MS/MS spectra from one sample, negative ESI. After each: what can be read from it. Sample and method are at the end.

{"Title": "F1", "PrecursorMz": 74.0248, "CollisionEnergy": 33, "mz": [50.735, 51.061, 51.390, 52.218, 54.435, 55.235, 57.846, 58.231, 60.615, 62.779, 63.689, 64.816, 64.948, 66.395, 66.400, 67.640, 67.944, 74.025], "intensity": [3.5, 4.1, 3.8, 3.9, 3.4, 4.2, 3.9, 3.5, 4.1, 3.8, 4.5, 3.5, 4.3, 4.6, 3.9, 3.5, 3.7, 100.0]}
Tentative composition C2H4NO2-. RT 6.7 min.

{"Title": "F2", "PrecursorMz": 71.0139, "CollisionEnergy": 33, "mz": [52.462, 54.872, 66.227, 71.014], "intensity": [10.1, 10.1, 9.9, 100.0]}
Composition C3H3O2-; not identified further. Possibly formed in the source. RT 6.4 min.

{"Title": "F3", "PrecursorMz": 112.0517, "CollisionEnergy": 33, "mz": [67.030, 68.002, 68.996, 69.009, 97.028, 112.052], "intensity": [0.5, 2.7, 3.8, 0.9, 15.4, 100.0], "ion": ["", "C2N2O-•", "", "C2HN2O- (C2H5N lost)", "C3H3N3O-•", "C4H6N3O- precursor"]}
Tentatively Creatinine, CN1CC(=O)NC1=N (C4H7N3O, [M-H]-). RT 6.4 min.
Candidates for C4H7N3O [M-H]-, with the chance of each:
Creatinine, CN1CC(=O)NC1=N 0.63
none of these 0.37

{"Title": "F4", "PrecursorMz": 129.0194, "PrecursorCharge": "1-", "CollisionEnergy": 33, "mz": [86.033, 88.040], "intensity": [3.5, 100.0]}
Tentative composition C5H5O4-. Much of the strong signal is not assigned to this ion. RT 6.4 min.

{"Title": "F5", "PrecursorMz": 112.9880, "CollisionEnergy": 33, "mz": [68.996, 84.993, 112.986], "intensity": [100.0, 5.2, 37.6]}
Ion C4HO4-, likely [M-H]- of C4H2O4; structure open. RT 6.2 min.

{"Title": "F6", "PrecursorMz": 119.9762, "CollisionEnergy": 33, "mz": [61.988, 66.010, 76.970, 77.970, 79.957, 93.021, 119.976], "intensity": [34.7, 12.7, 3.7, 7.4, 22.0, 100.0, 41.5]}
Composition C2H2NO3S-; not identified further. The spectrum may be mixed. RT 6.2 min.

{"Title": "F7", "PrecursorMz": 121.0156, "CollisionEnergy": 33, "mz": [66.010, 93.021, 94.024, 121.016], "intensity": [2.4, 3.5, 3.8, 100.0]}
Tentative composition C4HN4O-. The spectrum may be mixed. RT 6.9 min.

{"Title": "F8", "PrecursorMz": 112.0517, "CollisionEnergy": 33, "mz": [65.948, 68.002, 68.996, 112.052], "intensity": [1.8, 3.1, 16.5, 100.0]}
Tentative composition C4H6N3O-. This scan alone may not settle the call. RT 7.0 min.

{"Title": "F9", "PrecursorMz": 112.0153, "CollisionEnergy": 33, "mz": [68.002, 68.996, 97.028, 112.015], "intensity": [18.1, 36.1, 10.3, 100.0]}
Tentative composition C3H2N3O2-. The spectrum may be mixed. RT 6.5 min.

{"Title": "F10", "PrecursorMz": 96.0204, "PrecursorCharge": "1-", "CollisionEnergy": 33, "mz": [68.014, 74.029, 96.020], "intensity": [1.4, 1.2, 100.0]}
Tentative composition C3H2N3O-. This scan alone may not settle the call. RT 6.8 min.

{"Title": "F11", "PrecursorMz": 139.0514, "CollisionEnergy": 33, "mz": [80.038, 80.088, 95.061, 121.041, 139.051], "intensity": [25.1, 3.2, 63.9, 23.5, 100.0], "ion": ["C4H4N2-•", "", "C5H7N2- (CO2 lost)", "C6H5N2O- (H2O lost)", "C6H7N2O2- precursor"]}
Likely imidazole propionate, O=C(O)CCc1c[nH]cn1 (C6H8N2O2, [M-H]-). Class: Azoles. RT 6.0 min.
Candidates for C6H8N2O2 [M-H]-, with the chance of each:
imidazole propionate, O=C(O)CCc1c[nH]cn1 0.84
2-(1,2-dihydropyrazin-2-yl)acetic acid, O=C(O)CC1C=NC=CN1 0.04
none of these 0.12

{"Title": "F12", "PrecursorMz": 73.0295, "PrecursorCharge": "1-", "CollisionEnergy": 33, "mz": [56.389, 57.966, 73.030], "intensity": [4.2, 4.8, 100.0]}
Composition C3H5O2-; not identified further. Possibly formed in the source. RT 6.0 min.

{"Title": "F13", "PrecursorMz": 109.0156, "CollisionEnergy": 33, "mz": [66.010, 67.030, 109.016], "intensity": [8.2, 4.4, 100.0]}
Ion C3HN4O-, likely [M-H]- of C3H2N4O; structure open. The spectrum may be mixed. RT 6.9 min.

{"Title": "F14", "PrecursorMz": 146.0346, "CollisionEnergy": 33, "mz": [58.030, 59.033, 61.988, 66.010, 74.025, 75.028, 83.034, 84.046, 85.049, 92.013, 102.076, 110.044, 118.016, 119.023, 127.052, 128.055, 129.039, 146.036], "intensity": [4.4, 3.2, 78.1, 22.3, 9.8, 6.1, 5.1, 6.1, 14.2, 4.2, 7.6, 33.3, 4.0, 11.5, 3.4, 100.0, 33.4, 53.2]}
Low-mass fragments fit 74.025 C2H4NO2-. The spectrum may be mixed. RT 6.9 min.

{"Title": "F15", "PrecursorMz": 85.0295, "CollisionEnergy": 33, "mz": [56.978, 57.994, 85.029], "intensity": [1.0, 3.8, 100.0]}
Composition C4H5O2-; not identified further. Possibly formed in the source. RT 6.4 min.

{"Title": "F16", "PrecursorMz": 118.0510, "CollisionEnergy": 33, "mz": [72.009, 74.025, 90.010, 118.051], "intensity": [5.8, 100.0, 4.7, 66.5], "ion": ["C2H2NO2- (C2H6O lost)", "C2H4NO2- glycinate", "", "C4H8NO3- precursor"]}
Likely threonine, CC(O)C(N)C(=O)O (C4H9NO3, [M-H]-). Class: Carboxylic acids and derivatives. RT 6.6 min.
Candidates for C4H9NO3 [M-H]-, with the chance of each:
threonine, CC(O)C(N)C(=O)O 0.80
1-amino-1,3-dihydroxybutan-2-one, CC(O)C(=O)C(N)O 0.04
none of these 0.16

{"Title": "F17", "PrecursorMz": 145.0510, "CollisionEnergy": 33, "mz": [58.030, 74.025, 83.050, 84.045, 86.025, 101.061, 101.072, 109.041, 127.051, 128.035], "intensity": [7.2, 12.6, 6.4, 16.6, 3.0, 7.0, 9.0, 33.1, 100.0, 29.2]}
Tentative composition C6H9O4-. The spectrum may be mixed. RT 7.0 min.

{"Title": "F18", "PrecursorMz": 99.0064, "PrecursorCharge": "1-", "CollisionEnergy": 33, "mz": [59.014, 71.014, 99.009], "intensity": [100.0, 6.3, 20.0], "ion": ["", "C3H3O2- (CO lost)", "C4H3O3- precursor"]}
Ion C4H3O3-, likely [M-H]- of C4H4O3; structure open. RT 6.0 min.

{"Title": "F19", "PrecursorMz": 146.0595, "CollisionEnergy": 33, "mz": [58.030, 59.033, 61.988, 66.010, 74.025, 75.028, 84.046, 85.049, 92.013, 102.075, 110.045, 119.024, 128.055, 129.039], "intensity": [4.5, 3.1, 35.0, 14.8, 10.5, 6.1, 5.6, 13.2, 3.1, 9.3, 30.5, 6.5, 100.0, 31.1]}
Low-mass fragments fit 84.046 C4H6NO-. The spectrum may be mixed. RT 6.9 min.

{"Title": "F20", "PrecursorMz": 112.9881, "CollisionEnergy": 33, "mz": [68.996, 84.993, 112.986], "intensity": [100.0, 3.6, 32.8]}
Ion C4HO4-, likely [M-H]- of C4H2O4; structure open. RT 6.9 min.

{"Title": "F21", "PrecursorMz": 112.9857, "CollisionEnergy": 33, "mz": [68.996, 112.986], "intensity": [100.0, 34.9], "ion": ["CF3- (CO2 lost)", "C2F3O2- precursor"]}
Tentatively Trifluoroacetic acid, O=C(O)C(F)(F)F (C2HF3O2, [M-H]-). Class: Carboxylic acids and derivatives. RT 6.9 min.
Candidates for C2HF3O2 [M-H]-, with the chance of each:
Trifluoroacetic acid, O=C(O)C(F)(F)F 0.57
none of these 0.43

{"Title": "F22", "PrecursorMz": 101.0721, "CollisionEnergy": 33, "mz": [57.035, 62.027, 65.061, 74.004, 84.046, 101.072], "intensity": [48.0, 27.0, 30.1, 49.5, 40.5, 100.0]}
Ion C4H9N2O-, likely [M-H]- of C4H10N2O; structure open. The spectrum may be mixed. RT 6.9 min.

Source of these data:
Acquired on: Thermo Orbitrap Exploris 120
Sample: run type: pooled QC; chromatography: HILIC; ACQUITY UPLC BEH Amide (150 x 2.1 mm, 1.7 μm); material: Colon
Title: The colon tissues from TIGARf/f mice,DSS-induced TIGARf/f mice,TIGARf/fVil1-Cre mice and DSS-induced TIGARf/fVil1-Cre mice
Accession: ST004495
